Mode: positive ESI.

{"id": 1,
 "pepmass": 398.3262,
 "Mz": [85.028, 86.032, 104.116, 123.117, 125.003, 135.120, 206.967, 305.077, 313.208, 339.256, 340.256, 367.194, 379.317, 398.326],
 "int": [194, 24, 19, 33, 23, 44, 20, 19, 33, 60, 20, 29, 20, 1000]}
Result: Best ion formula, uncertain: C23H44NO4+. Observed at 8.3 min.

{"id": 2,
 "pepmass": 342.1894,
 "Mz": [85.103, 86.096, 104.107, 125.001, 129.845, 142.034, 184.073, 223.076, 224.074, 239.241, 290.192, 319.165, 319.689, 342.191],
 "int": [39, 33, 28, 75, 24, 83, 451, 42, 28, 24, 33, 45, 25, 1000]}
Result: Low-mass fragments fit 104.107 C5H14NO+, 86.096 C5H12N+. No formula scored well. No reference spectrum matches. Observed at 8.4 min.

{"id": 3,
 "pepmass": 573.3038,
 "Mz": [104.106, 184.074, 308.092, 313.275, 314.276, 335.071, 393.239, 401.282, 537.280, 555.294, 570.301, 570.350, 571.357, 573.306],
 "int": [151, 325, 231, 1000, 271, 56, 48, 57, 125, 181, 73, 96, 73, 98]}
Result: Precursor loses H2O to 555.294. Low-mass fragments fit 104.106 C5H14NO+. No formula scored well. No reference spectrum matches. Observed at 8.5 min.

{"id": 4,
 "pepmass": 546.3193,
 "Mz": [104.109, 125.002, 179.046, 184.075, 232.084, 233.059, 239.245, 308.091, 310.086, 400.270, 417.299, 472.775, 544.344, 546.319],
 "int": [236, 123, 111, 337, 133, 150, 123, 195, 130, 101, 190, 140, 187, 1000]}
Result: Best ion formula, uncertain: C27H49NO8P+. Observed at 8.6 min.

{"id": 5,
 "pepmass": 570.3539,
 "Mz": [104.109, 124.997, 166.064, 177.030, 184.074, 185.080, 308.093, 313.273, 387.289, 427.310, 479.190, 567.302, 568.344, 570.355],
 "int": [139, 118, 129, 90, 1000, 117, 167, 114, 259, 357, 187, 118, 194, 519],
 "ion": ["", "", "C5H13NO3P+", "C6H10O4P+", "C5H15NO4P+", "", "", "C19H37O3+", "C25H39O3+", "C27H41NO3+•", "", "", "", "C30H53NO7P+ precursor"]}
Result: Tentatively the lipid LPC 22:5 (C30H52NO7P, [M+H]+). Estimated probability 0.58. Observed at 8.7 min.

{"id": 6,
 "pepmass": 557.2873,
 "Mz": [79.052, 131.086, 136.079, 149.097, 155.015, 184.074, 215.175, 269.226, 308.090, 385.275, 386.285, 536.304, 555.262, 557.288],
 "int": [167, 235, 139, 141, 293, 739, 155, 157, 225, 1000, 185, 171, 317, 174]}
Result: Low-mass fragments fit 131.086 C10H11+. No formula scored well. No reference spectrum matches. Observed at 8.7 min.

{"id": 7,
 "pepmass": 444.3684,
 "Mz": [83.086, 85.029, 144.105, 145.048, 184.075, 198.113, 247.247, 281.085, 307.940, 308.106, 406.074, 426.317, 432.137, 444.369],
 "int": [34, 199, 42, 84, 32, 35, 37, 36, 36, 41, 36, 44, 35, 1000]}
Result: Best ion formula, uncertain: C25H50NO5+. Observed at 8.7 min.

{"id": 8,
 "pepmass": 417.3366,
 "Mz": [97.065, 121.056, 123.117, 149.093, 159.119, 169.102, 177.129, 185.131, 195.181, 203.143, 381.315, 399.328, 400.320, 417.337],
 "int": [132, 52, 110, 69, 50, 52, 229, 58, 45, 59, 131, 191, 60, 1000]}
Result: The ion is C27H45O3+. Observed at 8.7 min.

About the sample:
Source: Mus musculus
Instrument: Bruker impact HD (Q-TOF)
Study design: Maternal and fetal metabolites of pregnant mice at embryonic day 16.5 were profiled by LC-MS.
Time: embryonic day 16.5
Data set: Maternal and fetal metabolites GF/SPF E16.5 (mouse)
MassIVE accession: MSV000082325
